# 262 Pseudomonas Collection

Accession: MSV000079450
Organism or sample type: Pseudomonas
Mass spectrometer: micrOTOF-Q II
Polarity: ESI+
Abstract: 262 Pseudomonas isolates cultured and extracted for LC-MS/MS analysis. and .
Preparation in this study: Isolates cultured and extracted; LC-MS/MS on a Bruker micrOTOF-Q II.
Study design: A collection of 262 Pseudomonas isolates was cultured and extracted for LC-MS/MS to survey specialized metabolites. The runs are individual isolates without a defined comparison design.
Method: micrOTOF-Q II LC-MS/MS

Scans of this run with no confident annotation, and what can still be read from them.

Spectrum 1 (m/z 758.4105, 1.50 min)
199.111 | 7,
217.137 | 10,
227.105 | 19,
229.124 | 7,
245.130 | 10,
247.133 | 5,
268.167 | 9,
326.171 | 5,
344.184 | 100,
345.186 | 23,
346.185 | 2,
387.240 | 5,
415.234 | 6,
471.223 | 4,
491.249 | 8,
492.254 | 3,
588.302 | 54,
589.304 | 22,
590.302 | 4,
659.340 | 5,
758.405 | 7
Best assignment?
Ion C37H56N7O10+, likely [M+H]+ of C37H55N7O10; structure open. Class: Carboxylic acids and derivatives. Confidence 0.88.
Ranked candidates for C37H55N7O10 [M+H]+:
CC(NC(=O)C(N)C(C)C)C(=O)N1CCCC1C(=O)NC(Cc1ccccc1)C(=O)N1CCCC1C(=O)NC(CCC(=O)O)C(=O)NC(C(=O)O)C(C)C (in silico) 22%
something else 78%

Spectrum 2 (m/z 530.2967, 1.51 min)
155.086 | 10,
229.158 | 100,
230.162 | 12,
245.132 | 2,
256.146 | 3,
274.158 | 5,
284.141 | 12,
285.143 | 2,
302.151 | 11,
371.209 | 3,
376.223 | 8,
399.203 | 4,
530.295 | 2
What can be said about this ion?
Tentatively CCC(C)C(NC(=O)C1CCCN1C(=O)CNC(=O)C1CCCN1C(=O)C(N)Cc1ccccc1)C(=O)O or a related isomer (C27H39N5O6, [M+H]+). Class: Polypeptides. Confidence 0.52.
Ranked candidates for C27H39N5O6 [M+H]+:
CCC(C)C(NC(=O)C1CCCN1C(=O)CNC(=O)C1CCCN1C(=O)C(N)Cc1ccccc1)C(=O)O 36%
CC(C)CC(NC(=O)C1CCCN1C(=O)CNC(=O)C1CCCN1C(=O)C(N)Cc1ccccc1)C(=O)O (in silico) 8%
CCC(C)C(NC(=O)C1CCCN1C(=O)C(Cc1ccccc1)NC(=O)C1CCCN1C(=O)CN)C(=O)O 4%
something else 52%

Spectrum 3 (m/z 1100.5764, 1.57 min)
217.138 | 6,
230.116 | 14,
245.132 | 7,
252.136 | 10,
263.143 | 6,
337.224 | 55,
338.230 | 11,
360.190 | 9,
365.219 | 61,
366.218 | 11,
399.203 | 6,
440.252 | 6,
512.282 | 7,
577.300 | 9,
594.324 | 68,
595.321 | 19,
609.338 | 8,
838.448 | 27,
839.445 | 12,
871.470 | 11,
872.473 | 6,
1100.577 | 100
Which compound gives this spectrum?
Composition C55H78N11O13+; not identified further. Confidence 0.98.

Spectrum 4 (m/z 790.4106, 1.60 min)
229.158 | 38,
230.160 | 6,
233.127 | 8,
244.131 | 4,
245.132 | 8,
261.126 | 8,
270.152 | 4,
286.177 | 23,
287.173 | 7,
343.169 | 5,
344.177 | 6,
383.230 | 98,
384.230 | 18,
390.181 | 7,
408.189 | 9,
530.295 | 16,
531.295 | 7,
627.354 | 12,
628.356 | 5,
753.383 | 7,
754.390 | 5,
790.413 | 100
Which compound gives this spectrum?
Tentatively CCC(C)C(NC(=O)C1CCCN1C(=O)CNC(=O)C1CCCN1C(=O)C(Cc1ccccc1)NC(=O)C1CCCN1C(=O)C(N)Cc1ccc(O)cc1)C(=O)O or a related isomer (C41H55N7O9, [M+H]+). Confidence 0.66.
Ranked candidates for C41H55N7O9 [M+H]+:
CCC(C)C(NC(=O)C1CCCN1C(=O)CNC(=O)C1CCCN1C(=O)C(Cc1ccccc1)NC(=O)C1CCCN1C(=O)C(N)Cc1ccc(O)cc1)C(=O)O 66%
CC(C)CC(NC(=O)C1CCCN1C(=O)CNC(=O)C1CCCN1C(=O)C(Cc1ccccc1)NC(=O)C1CCCN1C(=O)C(N)Cc1ccc(O)cc1)C(=O)O (in silico) 3%
something else 31%

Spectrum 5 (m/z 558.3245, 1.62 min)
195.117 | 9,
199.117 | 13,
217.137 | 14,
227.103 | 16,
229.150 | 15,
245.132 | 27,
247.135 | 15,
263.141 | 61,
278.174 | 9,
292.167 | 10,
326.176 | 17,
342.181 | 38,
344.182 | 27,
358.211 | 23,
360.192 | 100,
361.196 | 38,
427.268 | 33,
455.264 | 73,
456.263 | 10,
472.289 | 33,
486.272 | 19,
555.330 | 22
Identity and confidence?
Likely CC(C)C(N)C(=O)NC(C(=O)N1CCCC1C(=O)N1CCCC1C(=O)NC(Cc1ccccc1)C(=O)O)C(C)C or a close isomer (C29H43N5O6, [M+H]+). This scan alone may not settle the call. Confidence 0.74.
Ranked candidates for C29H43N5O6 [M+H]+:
CC(C)C(N)C(=O)NC(C(=O)N1CCCC1C(=O)N1CCCC1C(=O)NC(Cc1ccccc1)C(=O)O)C(C)C 74%
something else 26%

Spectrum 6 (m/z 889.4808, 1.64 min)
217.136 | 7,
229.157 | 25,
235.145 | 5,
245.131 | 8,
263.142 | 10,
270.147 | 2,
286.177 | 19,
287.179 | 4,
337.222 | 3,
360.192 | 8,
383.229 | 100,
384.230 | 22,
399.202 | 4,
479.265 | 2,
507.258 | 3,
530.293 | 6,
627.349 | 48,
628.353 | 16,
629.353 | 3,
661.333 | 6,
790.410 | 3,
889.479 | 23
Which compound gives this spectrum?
Tentatively CCC(C)C(NC(=O)C1CCCN1C(=O)CNC(=O)C1CCCN1C(=O)C(Cc1ccccc1)NC(=O)C1CCCN1C(=O)C(Cc1ccc(O)cc1)NC(=O)C(N)C(C)C)C(=O)O or a related isomer (C46H64N8O10, [M+H]+). Class: Carboxylic acids and derivatives. Confidence 0.51.
Ranked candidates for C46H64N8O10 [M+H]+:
CCC(C)C(NC(=O)C1CCCN1C(=O)CNC(=O)C1CCCN1C(=O)C(Cc1ccccc1)NC(=O)C1CCCN1C(=O)C(Cc1ccc(O)cc1)NC(=O)C(N)C(C)C)C(=O)O 38%
something else 62%

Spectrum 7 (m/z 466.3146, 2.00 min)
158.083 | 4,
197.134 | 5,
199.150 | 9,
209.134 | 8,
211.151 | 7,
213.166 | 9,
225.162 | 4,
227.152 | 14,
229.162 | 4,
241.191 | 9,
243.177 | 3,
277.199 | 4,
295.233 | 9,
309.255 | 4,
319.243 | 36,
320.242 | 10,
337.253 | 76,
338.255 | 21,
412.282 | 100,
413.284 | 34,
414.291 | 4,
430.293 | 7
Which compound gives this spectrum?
Precursor loses 3 H2O to 412.282. Tentatively glycocholic acid, CC(CCC(=O)NCC(=O)O)C1CCC2C3C(O)CC4CC(O)CCC4(C)C3CC(O)C12C (C26H43NO6, [M+H]+). Confidence 0.55.
Ranked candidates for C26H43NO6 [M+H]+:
glycocholic acid, CC(CCC(=O)NCC(=O)O)C1CCC2C3C(O)CC4CC(O)CCC4(C)C3CC(O)C12C 55%
CC(CCC(=O)NCC(=O)O)C1CCC2C3(O)CCC4CC(O)CCC4(C)C3CC(O)C12C 13%
CC(CCC(=O)NCC(=O)O)C1CCC2C3CC(O)C4CC(O)CCC4(C)C3CC(O)C12C 3%
something else 29%

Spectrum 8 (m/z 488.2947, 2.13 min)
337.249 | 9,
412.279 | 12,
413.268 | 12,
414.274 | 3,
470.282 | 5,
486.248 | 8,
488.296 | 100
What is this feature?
Precursor loses H2O to 470.282, C2H5NO2 to 413.268. Composition C26H43NNaO6+; not identified further.

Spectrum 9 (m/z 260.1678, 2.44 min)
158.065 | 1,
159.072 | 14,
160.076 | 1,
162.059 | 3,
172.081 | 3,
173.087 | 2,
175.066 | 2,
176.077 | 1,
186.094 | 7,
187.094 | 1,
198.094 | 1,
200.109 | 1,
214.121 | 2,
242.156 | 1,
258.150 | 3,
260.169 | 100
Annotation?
Likely calcium adduct ion: CaC15H26N+. Confidence 0.70.

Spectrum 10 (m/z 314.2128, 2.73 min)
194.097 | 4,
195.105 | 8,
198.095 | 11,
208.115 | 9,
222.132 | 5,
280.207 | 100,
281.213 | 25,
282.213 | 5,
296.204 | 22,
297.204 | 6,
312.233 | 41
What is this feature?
Precursor loses H2O to 296.204. Tentative composition C20H28NO2+. This scan alone may not settle the call.

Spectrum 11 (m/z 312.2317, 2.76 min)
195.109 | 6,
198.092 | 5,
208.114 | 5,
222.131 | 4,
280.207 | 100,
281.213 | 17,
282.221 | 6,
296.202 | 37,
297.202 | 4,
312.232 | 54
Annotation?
Precursor loses CH4O to 280.207. Tentative composition C21H30NO+. Confidence 0.71.

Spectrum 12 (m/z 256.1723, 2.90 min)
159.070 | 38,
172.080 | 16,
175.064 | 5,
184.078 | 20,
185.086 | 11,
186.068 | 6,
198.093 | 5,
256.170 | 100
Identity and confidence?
Composition C17H22NO+; not identified further.

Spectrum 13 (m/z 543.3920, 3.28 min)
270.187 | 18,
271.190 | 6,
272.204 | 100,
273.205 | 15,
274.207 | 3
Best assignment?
Tentative composition C36H51N2O2+. Confidence 0.76.

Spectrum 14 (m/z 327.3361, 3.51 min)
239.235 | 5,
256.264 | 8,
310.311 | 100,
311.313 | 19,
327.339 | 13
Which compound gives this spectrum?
Precursor loses NH3 to 310.311. Ion C20H43N2O+, likely [M+H]+ of C20H42N2O; structure open. Confidence 0.99.
Ranked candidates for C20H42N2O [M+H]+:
palmitoylputrescine, CCCCCCCCCCCCCCCC(=O)NCCCCN 30%
N-(2-aminoethyl)octadecanamide, CCCCCCCCCCCCCCCCCC(=O)NCCN 4%
something else 66%

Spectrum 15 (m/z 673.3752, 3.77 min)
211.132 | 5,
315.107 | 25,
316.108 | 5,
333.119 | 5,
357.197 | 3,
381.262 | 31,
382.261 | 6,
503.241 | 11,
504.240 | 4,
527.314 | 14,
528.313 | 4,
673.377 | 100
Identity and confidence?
Precursor loses C6H10O4 to 527.314. Tentatively Rha-Rha-C10-C10, CCCCCCCC(CC(=O)O)OC(=O)CC(CCCCCCC)OC1OC(C)C(O)C(O)C1OC1OC(C)C(O)C(O)C1O or a related isomer (C32H58O13, [M+Na]+). Confidence 0.52.
Ranked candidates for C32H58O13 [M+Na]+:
Rha-Rha-C10-C10, CCCCCCCC(CC(=O)O)OC(=O)CC(CCCCCCC)OC1OC(C)C(O)C(O)C1OC1OC(C)C(O)C(O)C1O 38%
CCCCCCCC(CC(=O)O)OC(=O)CC(CCCCCCC)OC1OC(C)C(O)C(OC2OC(C)C(O)C(O)C2O)C1O 6%
CCCCCCCC(CC(=O)O)OC(=O)CC(CCCCCCC)OC1(OC2OC(C)C(O)C(O)C2O)COC(C)C(O)C1O 5%
CCCCCC(C)C(CC(=O)O)OC(=O)CC(OC1OC(C)C(O)C(O)C1OC1OC(C)C(O)C(O)C1O)C(C)CCCCC 4%
something else 47%

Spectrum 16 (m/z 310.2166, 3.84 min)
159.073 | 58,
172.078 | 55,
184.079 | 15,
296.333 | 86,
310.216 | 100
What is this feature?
Tentative composition C21H28NO+. Much of the strong signal is not assigned to this ion.

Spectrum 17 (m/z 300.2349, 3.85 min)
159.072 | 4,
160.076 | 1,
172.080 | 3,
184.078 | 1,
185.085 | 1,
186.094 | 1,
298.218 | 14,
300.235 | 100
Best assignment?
Composition C20H30NO+; not identified further.

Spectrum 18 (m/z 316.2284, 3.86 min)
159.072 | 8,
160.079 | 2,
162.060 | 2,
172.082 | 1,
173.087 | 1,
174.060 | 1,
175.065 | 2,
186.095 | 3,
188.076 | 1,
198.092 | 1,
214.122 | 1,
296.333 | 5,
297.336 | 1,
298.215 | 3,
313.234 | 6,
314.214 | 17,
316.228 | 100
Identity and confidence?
Tentative composition C20H30NO2+.

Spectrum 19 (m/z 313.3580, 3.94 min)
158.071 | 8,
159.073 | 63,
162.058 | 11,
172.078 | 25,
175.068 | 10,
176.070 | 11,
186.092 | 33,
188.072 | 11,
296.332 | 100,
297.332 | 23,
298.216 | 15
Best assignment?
Precursor loses NH3 to 296.332. Tentative composition C20H45N2+. Much of the strong signal is not assigned to this ion.

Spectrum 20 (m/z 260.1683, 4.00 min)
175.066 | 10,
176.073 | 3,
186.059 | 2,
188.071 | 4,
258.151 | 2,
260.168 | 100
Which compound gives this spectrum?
Likely calcium adduct ion: CaC15H26N+. Confidence 0.58.

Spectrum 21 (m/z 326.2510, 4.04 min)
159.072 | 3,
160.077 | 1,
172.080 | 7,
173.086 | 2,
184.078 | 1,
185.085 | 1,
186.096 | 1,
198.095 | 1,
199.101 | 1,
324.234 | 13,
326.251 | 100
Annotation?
Composition C22H32NO+; not identified further.

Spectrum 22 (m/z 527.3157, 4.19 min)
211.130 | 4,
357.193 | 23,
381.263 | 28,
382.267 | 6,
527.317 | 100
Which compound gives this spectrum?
Tentatively Rha-C10-C10, CCCCCCCC(CC(=O)O)OC(=O)CC(CCCCCCC)OC1OC(C)C(O)C(O)C1O or a related isomer (C26H48O9, [M+Na]+). Confidence 0.53.
Ranked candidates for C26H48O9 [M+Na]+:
Rha-C10-C10, CCCCCCCC(CC(=O)O)OC(=O)CC(CCCCCCC)OC1OC(C)C(O)C(O)C1O 53%
something else 47%
